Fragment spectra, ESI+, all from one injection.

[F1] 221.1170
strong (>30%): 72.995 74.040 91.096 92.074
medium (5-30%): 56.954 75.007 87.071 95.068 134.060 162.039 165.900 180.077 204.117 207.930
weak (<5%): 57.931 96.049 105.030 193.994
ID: Best ion formula, uncertain: C13H17O3+. Possibly formed in the source. Much of the strong signal is not assigned to this ion. Retention time: 2860 s.

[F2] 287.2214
strong (>30%): 99.081 [C6H11O+]
medium (5-30%): 54.911 56.955 69.027 71.072 73.028 [C3H5O2+] 81.035 83.086 [C6H11+] 111.124 117.069 [C9H9+] 121.043 124.887 135.151 147.069 161.150 175.063 269.043 271.049
ID: Best ion formula, uncertain: C16H31O4+. (p = 0.81). Retention time: 2857 s.

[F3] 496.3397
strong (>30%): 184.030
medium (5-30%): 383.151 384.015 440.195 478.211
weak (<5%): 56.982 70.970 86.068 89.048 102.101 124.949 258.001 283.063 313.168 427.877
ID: Best ion formula, uncertain: C24H51NO7P+. Retention time: 2857 s.

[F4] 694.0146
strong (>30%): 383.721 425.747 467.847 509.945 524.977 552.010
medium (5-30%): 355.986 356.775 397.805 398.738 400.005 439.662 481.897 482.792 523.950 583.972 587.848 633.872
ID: Reads as inorganic or metal-containing ion. (p = 0.65). Retention time: 2860 s.

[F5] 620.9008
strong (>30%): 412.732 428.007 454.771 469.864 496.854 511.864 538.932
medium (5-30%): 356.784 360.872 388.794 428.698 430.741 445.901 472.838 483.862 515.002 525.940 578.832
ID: Reads as inorganic or metal-containing ion. (p = 0.65). Retention time: 2860 s.

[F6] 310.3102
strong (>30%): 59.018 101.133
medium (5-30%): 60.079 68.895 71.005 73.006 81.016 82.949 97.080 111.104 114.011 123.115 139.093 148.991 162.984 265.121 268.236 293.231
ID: Best ion formula, uncertain: C20H40NO+. Retention time: 2857 s.

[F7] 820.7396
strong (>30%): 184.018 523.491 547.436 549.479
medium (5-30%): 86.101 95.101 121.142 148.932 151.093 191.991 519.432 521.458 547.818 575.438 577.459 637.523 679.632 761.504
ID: Best ion formula, uncertain: C51H98NO6+. Much of the strong signal is not assigned to this ion. Retention time: 2857 s.

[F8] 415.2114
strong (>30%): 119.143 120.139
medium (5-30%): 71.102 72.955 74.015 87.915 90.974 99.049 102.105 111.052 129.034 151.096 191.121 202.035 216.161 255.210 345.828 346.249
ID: Best ion formula, uncertain: C24H31O6+. This scan alone may not settle the call. Much of the strong signal is not assigned to this ion. Retention time: 2858 s.

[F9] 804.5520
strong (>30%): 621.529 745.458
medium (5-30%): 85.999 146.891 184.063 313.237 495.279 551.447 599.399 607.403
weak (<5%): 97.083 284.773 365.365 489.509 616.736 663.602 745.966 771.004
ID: Best ion formula, uncertain: C44H80NNaO8P+. This scan alone may not settle the call. Retention time: 2859 s.

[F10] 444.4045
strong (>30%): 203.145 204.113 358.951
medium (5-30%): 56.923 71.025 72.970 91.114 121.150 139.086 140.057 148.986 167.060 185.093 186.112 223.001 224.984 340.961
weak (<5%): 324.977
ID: Best ion formula, uncertain: C26H54NO4+. Much of the strong signal is not assigned to this ion. Retention time: 2860 s.

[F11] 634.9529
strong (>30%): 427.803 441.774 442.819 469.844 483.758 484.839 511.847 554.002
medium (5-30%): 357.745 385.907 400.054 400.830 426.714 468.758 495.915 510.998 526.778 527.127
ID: Reads as inorganic or metal-containing ion. (p = 0.65). Retention time: 2856 s.

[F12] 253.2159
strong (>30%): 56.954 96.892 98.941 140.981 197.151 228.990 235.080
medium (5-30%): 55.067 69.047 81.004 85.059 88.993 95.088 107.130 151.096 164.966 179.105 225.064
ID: No formula scored well. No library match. Retention time: 2857 s.

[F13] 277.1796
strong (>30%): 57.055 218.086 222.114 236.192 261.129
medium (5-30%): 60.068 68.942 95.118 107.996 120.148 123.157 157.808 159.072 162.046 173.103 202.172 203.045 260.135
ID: Best ion formula, uncertain: C17H25O3+. This scan alone may not settle the call. Much of the strong signal is not assigned to this ion. Retention time: 2858 s.

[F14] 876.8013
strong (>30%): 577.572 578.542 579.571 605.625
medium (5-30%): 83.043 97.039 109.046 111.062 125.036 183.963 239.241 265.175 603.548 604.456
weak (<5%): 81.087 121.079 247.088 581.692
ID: Best ion formula, uncertain: C55H106NO6+. Retention time: 2856 s.

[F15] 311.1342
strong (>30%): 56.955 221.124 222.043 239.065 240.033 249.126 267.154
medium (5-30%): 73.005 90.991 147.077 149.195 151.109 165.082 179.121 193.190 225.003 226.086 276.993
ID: Reads as siloxane background ion. This scan alone may not settle the call. (p = 0.93). Retention time: 2858 s.

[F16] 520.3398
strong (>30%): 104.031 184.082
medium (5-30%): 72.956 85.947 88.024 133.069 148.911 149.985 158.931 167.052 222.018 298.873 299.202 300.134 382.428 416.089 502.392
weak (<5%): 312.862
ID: Best ion formula, uncertain: C26H51NO7P+. This scan alone may not settle the call. Retention time: 2859 s.

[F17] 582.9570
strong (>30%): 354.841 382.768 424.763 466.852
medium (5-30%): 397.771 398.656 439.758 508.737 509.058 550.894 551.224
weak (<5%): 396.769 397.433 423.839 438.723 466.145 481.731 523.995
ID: Reads as inorganic or metal-containing ion. (p = 0.65). Retention time: 2857 s.

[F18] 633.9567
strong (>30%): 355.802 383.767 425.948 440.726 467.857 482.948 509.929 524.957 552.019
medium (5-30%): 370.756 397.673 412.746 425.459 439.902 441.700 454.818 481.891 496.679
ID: Reads as inorganic or metal-containing ion. (p = 0.65). Retention time: 2856 s.

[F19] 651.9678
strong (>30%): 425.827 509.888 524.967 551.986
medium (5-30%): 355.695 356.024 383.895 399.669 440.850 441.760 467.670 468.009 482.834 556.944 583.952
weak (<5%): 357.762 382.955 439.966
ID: Reads as inorganic or metal-containing ion. (p = 0.65). Retention time: 2859 s.

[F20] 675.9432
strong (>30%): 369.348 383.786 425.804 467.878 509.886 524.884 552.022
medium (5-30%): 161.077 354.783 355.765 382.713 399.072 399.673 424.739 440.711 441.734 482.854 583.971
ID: Reads as inorganic or metal-containing ion. (p = 0.65). Retention time: 2860 s.

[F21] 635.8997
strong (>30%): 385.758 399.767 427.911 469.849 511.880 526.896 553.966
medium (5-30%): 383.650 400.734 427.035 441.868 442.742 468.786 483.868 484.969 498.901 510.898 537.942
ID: Reads as inorganic or metal-containing ion. (p = 0.65). Retention time: 2859 s.

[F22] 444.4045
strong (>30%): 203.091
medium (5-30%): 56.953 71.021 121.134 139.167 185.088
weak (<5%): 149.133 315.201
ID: The ion is C26H54NO4+. This scan alone may not settle the call. Much of the strong signal is not assigned to this ion. Retention time: 2859 s.

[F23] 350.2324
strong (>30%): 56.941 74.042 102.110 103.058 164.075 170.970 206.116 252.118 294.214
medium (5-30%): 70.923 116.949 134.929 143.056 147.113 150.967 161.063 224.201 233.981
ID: Best ion formula, uncertain: C20H32NO4+. Much of the strong signal is not assigned to this ion. Retention time: 2858 s.

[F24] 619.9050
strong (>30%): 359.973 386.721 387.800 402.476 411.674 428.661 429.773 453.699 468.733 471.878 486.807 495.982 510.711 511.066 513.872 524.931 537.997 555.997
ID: Reads as inorganic or metal-containing ion. (p = 0.65). Retention time: 2860 s.

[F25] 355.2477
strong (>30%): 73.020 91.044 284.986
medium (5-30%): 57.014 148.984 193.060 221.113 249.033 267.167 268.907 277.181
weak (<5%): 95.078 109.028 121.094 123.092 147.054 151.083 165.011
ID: Best ion formula, uncertain: C20H35O5+. Another ion of the same compound would help confirm this. Much of the strong signal is not assigned to this ion. Retention time: 2860 s.

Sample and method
Organism: Homo sapiens
Instrument: Orbitrap Eclipse
Material: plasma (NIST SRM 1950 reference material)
Method: MS/MS in quadrupole linear ion trap
Project: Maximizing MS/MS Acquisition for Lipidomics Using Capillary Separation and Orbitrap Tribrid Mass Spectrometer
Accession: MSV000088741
